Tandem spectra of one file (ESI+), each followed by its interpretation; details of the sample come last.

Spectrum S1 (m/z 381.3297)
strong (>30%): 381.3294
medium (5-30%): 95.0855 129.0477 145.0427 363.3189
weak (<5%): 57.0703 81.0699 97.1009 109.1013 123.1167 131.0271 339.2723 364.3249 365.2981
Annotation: Losses from the precursor: H2O to 363.3189. Fragments with one fitting formula: 123.1167 C9H15+, 109.1013 C8H13+, 97.1009 C7H13+, 95.0855 C7H11+, 81.0699 C6H9+, 57.0703 C4H9+. RT 8.0 min.

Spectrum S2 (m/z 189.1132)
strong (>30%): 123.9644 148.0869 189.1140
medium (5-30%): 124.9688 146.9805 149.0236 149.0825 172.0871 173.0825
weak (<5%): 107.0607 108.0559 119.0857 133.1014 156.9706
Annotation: Ion formula probably C10H13N4+. Possibly formed in the source. RT 8.1 min.

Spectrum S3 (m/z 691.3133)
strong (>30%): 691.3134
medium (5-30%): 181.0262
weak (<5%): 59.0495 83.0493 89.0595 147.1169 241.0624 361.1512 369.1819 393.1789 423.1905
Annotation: C34H54NaO9P2+; most likely C34H54O9P2 as [M+Na]+. No structure assigned. Another ion of the same compound would help confirm this. RT 8.1 min.
Peak formulas, by exact mass: 59.0495: C3H7O+ | 83.0493: C5H7O+ | 147.1169: C11H15+ | 691.3134: C34H54NaO9P2+ precursor

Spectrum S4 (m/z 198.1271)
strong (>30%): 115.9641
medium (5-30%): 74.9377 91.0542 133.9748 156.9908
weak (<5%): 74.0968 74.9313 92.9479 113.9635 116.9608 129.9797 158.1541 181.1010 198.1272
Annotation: Composition C14H16N+; not identified further. Some main peaks are unassigned, so the spectrum may be mixed. RT 8.2 min.

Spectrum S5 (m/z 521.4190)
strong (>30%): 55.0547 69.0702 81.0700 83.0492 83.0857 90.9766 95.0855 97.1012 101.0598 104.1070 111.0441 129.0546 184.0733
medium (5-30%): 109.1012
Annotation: Fragments with one fitting formula: 129.0546 C6H9O3+, 111.0441 C6H7O2+, 109.1012 C8H13+, 104.1070 C5H14NO+, 101.0598 C5H9O2+, 97.1012 C7H13+, 95.0855 C7H11+, 83.0857 C6H11+, 83.0492 C5H7O+, 81.0700 C6H9+, 69.0702 C5H9+, 55.0547 C4H7+. Often a marker: 104.1070 (choline); isomers are possible. RT 8.3 min.

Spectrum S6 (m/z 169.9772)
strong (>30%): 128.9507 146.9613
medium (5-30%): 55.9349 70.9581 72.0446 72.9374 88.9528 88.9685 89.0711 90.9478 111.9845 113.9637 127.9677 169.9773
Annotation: Likely inorganic or metal-containing ion. RT 8.3 min.

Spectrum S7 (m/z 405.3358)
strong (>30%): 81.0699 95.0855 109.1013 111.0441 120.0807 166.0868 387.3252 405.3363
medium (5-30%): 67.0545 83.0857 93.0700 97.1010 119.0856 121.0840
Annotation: Losses from the precursor: H2O to 387.3252. Fragments with one fitting formula: 166.0868 C9H12NO2+, 120.0807 C8H10N+, 119.0856 C9H11+, 111.0441 C6H7O2+, 109.1013 C8H13+, 97.1010 C7H13+, 95.0855 C7H11+, 93.0700 C7H9+, 83.0857 C6H11+, 81.0699 C6H9+, 67.0545 C5H7+. Often a marker: 120.0807 (phenylalanine immonium); isomers are possible. RT 8.2 min.

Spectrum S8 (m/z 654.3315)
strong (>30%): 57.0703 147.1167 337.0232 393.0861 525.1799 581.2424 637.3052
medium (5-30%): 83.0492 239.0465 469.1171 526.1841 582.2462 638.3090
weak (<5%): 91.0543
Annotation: Tentatively CC(C)(C)c1ccc(OP2(=O)OCC3(CO2)COP(=O)(Oc2ccc(C(C)(C)C)cc2C(C)(C)C)OC3)c(C(C)(C)C)c1 (C33H50O8P2, [M+NH4]+). RT 8.1 min.
Ranked candidates for C33H50O8P2 [M+NH4]+: CC(C)(C)c1ccc(OP2(=O)OCC3(CO2)COP(=O)(Oc2ccc(C(C)(C)C)cc2C(C)(C)C)OC3)c(C(C)(C)C)c1: 64% | something else: 36%
Peak formulas, by exact mass: 57.0703: C4H9+ | 83.0492: C5H7O+ | 91.0543: C7H7+ | 147.1167: C11H15+ | 239.0465: C11H12O4P+ | 337.0232: C11H15O8P2+ | 393.0861: C15H23O8P2+ | 469.1171: C21H27O8P2+ | 525.1799: C25H35O8P2+ | 581.2424: C29H43O8P2+ (C4H11N lost) | 637.3052: C33H51O8P2+ (NH3 lost)

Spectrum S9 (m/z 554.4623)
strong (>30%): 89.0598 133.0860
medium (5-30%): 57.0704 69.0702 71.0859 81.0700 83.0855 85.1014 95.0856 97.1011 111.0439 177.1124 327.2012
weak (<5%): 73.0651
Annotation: [M+NH4]+ of C29H60O8; a weak lead is CCCCCCCCCCCCCCCOCCOCCOCCOCCOCCOCCOCCO or something close to it. Class: Organooxygen compounds. RT 8.3 min.
Ranked candidates for C29H60O8 [M+NH4]+: CCCCCCCCCCCCCCCOCCOCCOCCOCCOCCOCCOCCO: 62% | something else: 38%
Peak formulas, by exact mass: 57.0704: C4H9+ | 69.0702: C5H9+ | 71.0859: C5H11+ | 81.0700: C6H9+ | 83.0855: C6H11+ | 85.1014: C6H13+ | 95.0856: C7H11+ | 97.1011: C7H13+ | 111.0439: C6H7O2+ | 327.2012: C14H31O8+

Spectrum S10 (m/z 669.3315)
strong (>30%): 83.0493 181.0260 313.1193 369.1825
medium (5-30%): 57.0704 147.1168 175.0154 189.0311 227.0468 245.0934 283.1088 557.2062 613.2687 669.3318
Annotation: C34H55O9P2+; most likely C34H54O9P2 as [M+H]+. No structure assigned. RT 8.1 min.
Ranked candidates for C34H54O9P2 [M+H]+: COP(=O)(OCC1(CO)COP(=O)(Oc2ccc(C(C)(C)C)cc2C(C)(C)C)OC1)Oc1ccc(C(C)(C)C)cc1C(C)(C)C (in silico): 19% | something else: 81%
Peak formulas, by exact mass: 57.0704: C4H9+ | 83.0493: C5H7O+ | 147.1168: C11H15+ | 175.0154: C6H8O4P+ | 181.0260: C5H10O5P+ | 189.0311: C7H10O4P+ | 227.0468: C10H12O4P+ | 245.0934: C11H18O4P+ | 283.1088: C14H20O4P+ | 313.1193: C15H22O5P+ | 369.1825: C19H30O5P+ | 557.2062: C26H39O9P2+ | 613.2687: C30H47O9P2+ (C4H8 lost) | 669.3318: C34H55O9P2+ precursor

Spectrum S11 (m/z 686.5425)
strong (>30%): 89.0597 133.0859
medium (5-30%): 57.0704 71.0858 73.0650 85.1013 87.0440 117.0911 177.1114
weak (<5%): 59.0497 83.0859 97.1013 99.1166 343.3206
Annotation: [M+NH4]+ of C35H72O11; a weak lead is CCCCCCCCCCCCCCCOCCOCCOCCOCCOCCOCCOCCOCCOCCOCCO or something close to it. RT 8.2 min.
Ranked candidates for C35H72O11 [M+NH4]+: CCCCCCCCCCCCCCCOCCOCCOCCOCCOCCOCCOCCOCCOCCOCCO: 40% | something else: 60%
Peak formulas, by exact mass: 57.0704: C4H9+ | 71.0858: C5H11+ | 73.0650: C4H9O+ | 85.1013: C6H13+ | 87.0440: C4H7O2+ | 89.0597: C4H9O2+ | 97.1013: C7H13+ | 117.0911: C6H13O2+ | 133.0859: C6H13O3+ | 177.1114: C8H17O4+

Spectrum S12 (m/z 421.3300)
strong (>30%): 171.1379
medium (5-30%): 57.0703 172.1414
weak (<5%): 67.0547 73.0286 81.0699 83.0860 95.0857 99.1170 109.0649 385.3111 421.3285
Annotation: Ion formula probably C26H45O4+. This scan alone may not settle the call. RT 8.0 min.
Peak formulas, by exact mass: 57.0703: C4H9+ | 171.1379: C10H19O2+ | 421.3285: C26H45O4+ precursor

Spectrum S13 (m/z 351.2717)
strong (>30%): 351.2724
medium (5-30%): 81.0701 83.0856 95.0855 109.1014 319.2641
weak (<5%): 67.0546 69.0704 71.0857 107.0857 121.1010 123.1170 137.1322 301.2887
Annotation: Fragments with one fitting formula: 137.1322 C10H17+, 123.1170 C9H15+, 121.1010 C9H13+, 109.1014 C8H13+, 107.0857 C8H11+, 95.0855 C7H11+, 83.0856 C6H11+, 81.0701 C6H9+, 71.0857 C5H11+, 69.0704 C5H9+, 67.0546 C5H7+. RT 8.0 min.

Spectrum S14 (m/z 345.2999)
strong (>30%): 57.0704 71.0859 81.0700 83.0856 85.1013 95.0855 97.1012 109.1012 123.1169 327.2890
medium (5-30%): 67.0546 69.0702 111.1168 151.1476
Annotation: Likely the lipid MG 17:0 (C20H40O4, [M+H]+). RT 8.0 min.
Peak formulas, by exact mass: 57.0704: C4H9+ | 67.0546: C5H7+ | 69.0702: C5H9+ | 71.0859: C5H11+ | 81.0700: C6H9+ | 83.0856: C6H11+ | 85.1013: C6H13+ | 95.0855: C7H11+ | 97.1012: C7H13+ | 109.1012: C8H13+ | 111.1168: C8H15+ | 123.1169: C9H15+ | 151.1476: C11H19+ | 327.2890: C20H39O3+ (H2O lost)

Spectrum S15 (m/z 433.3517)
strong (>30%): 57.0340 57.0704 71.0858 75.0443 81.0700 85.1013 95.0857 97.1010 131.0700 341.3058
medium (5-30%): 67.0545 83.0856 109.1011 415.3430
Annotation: [M+H]+ of C24H48O6; a weak lead is 3-(2,3-Dihydroxypropoxy)-2-hydroxypropyl stearate, CCCCCCCCCCCCCCCCCC(=O)OCC(O)COCC(O)CO or something close to it. RT 8.1 min.
Ranked candidates for C24H48O6 [M+H]+: 3-(2,3-Dihydroxypropoxy)-2-hydroxypropyl stearate, CCCCCCCCCCCCCCCCCC(=O)OCC(O)COCC(O)CO: 59% | [2-(2,3-dihydroxypropoxy)-3-hydroxypropyl] octadecanoate, CCCCCCCCCCCCCCCCCC(=O)OCC(CO)OCC(O)CO: 7% | CCCCCCCCCCCCCCCCCC(=O)OC(CO)COCC(O)CO: 6% | CC(C)CCCCCCCCCCCCCCC(=O)OCC(O)COCC(O)CO: 3% | something else: 25%
Peak formulas, by exact mass: 57.0340: C3H5O+ | 57.0704: C4H9+ | 67.0545: C5H7+ | 71.0858: C5H11+ | 75.0443: C3H7O2+ | 81.0700: C6H9+ | 83.0856: C6H11+ | 85.1013: C6H13+ | 95.0857: C7H11+ | 97.1010: C7H13+ | 109.1011: C8H13+ | 131.0700: C6H11O3+ | 341.3058: C21H41O3+ (C3H8O3 lost) | 415.3430: C24H47O5+ (H2O lost)

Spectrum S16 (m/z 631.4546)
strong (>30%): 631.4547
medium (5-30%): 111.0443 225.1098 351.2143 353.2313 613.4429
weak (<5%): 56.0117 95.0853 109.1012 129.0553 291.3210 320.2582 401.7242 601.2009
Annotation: Ion formula probably C36H64NaO7+. This scan alone may not settle the call. RT 8.3 min.
Peak formulas, by exact mass: 95.0853: C7H11+ | 109.1012: C8H13+ | 111.0443: C6H7O2+ | 129.0553: C6H9O3+ | 225.1098: C10H18NaO4+ | 351.2143: C18H32NaO5+ | 613.4429: C36H62NaO6+ (H2O lost) | 631.4547: C36H64NaO7+ precursor

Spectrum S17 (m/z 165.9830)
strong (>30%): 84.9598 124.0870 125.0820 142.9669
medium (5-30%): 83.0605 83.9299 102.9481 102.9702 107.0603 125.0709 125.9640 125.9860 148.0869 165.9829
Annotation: No annotation. RT 8.0 min.

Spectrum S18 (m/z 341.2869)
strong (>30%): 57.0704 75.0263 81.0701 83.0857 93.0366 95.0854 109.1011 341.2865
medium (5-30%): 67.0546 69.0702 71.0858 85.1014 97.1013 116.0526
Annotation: Fragments with one fitting formula: 109.1011 C8H13+, 97.1013 C7H13+, 95.0854 C7H11+, 85.1014 C6H13+, 83.0857 C6H11+, 81.0701 C6H9+, 71.0858 C5H11+, 69.0702 C5H9+, 67.0546 C5H7+, 57.0704 C4H9+. Tentative formulas, best first: C21H41OS+ 0.40. RT 8.2 min.

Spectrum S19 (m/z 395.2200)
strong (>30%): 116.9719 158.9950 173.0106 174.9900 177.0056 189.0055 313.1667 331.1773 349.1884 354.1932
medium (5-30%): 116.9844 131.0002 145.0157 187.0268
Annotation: Not annotated. RT 8.3 min.

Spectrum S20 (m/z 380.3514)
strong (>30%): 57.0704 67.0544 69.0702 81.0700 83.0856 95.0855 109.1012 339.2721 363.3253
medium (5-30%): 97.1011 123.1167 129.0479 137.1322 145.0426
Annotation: C24H46NO2+; most likely C24H42O2 as [M+NH4]+. No structure assigned. RT 8.2 min.
Peak formulas, by exact mass: 57.0704: C4H9+ | 67.0544: C5H7+ | 69.0702: C5H9+ | 81.0700: C6H9+ | 83.0856: C6H11+ | 95.0855: C7H11+ | 97.1011: C7H13+ | 109.1012: C8H13+ | 123.1167: C9H15+ | 137.1322: C10H17+ | 363.3253: C24H43O2+ (NH3 lost)

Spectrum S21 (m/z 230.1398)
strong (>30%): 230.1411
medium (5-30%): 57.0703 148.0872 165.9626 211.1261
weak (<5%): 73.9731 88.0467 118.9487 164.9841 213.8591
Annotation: Composition C12H16N5+; not identified further. This scan alone may not settle the call. RT 8.2 min.

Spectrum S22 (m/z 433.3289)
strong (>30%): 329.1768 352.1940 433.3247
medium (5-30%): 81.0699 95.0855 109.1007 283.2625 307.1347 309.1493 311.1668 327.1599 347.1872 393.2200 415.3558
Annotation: Fragments with one fitting formula: 109.1007 C8H13+, 95.0855 C7H11+, 81.0699 C6H9+. RT 8.3 min.

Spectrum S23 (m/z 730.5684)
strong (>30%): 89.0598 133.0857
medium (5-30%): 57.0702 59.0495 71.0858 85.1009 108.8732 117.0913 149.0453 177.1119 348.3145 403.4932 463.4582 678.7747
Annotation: [M+NH4]+ of C37H76O12; a weak lead is CCCCCCCCCCCCCCCOCCOCCOCCOCCOCCOCCOCCOCCOCCOCCOCCO or something close to it. RT 8.2 min.
Ranked candidates for C37H76O12 [M+NH4]+: CCCCCCCCCCCCCCCOCCOCCOCCOCCOCCOCCOCCOCCOCCOCCOCCO: 51% | something else: 49%
Peak formulas, by exact mass: 57.0702: C4H9+ | 59.0495: C3H7O+ | 71.0858: C5H11+ | 85.1009: C6H13+ | 89.0598: C4H9O2+ | 117.0913: C6H13O2+ | 133.0857: C6H13O3+ | 149.0453: C5H9O5+ | 177.1119: C8H17O4+

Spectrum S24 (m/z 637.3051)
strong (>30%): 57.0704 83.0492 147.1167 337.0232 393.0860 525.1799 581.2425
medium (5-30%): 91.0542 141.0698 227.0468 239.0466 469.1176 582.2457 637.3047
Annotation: Ion formula probably C33H51O8P2+. RT 8.1 min.
Ranked candidates for C33H50O8P2 [M+H]+: CC(C)(C)c1ccc(OP2(=O)OCC3(CO2)COP(=O)(Oc2ccc(C(C)(C)C)cc2C(C)(C)C)OC3)c(C(C)(C)C)c1: 49% | something else: 51%
Peak formulas, by exact mass: 57.0704: C4H9+ | 83.0492: C5H7O+ | 91.0542: C7H7+ | 141.0698: C11H9+ | 147.1167: C11H15+ | 227.0468: C10H12O4P+ | 239.0466: C11H12O4P+ | 337.0232: C11H15O8P2+ | 393.0860: C15H23O8P2+ | 469.1176: C21H27O8P2+ | 525.1799: C25H35O8P2+ | 581.2425: C29H43O8P2+ (C4H8 lost) | 637.3047: C33H51O8P2+ precursor

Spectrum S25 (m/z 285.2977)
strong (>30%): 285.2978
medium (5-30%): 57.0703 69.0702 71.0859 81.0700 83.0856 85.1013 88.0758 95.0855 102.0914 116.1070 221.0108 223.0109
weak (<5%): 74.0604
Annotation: Fragments with one fitting formula: 85.1013 C6H13+, 83.0856 C6H11+, 81.0700 C6H9+, 74.0604 C3H8NO+, 71.0859 C5H11+, 69.0702 C5H9+, 57.0703 C4H9+. RT 8.1 min.

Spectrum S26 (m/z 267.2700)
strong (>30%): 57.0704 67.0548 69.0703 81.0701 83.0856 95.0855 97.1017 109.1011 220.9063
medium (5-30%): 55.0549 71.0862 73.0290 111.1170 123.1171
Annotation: Ion formula probably C18H35O+. RT 8.2 min.
Peak formulas, by exact mass: 55.0549: C4H7+ | 57.0704: C4H9+ | 67.0548: C5H7+ | 69.0703: C5H9+ | 71.0862: C5H11+ | 81.0701: C6H9+ | 83.0856: C6H11+ | 95.0855: C7H11+ | 97.1017: C7H13+ | 109.1011: C8H13+ | 111.1170: C8H15+ | 123.1171: C9H15+

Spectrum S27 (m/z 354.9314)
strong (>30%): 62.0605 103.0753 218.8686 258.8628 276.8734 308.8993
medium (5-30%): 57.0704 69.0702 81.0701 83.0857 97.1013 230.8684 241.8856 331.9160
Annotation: Likely inorganic or metal-containing ion. RT 8.2 min.

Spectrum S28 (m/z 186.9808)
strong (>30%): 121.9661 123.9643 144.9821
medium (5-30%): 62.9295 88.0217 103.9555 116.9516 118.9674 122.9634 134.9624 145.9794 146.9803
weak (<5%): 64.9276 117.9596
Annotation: Likely inorganic or metal-containing ion. RT 8.3 min.

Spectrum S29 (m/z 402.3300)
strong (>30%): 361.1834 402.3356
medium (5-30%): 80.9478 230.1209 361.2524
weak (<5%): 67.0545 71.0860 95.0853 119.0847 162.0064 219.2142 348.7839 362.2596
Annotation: Fragments with one fitting formula: 95.0853 C7H11+, 71.0860 C5H11+, 67.0545 C5H7+. RT 8.2 min.

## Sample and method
Species: Mus musculus
Acquired on: Q Exactive
Run details: extract: methanol-water (4:1); treatment: control (no sleep deprivation); strain: C57BL/6N; health: healthy; method: C18 reverse phase, positive mode, Q Exactive; material: serum
Dataset: ONR Primary - plasma
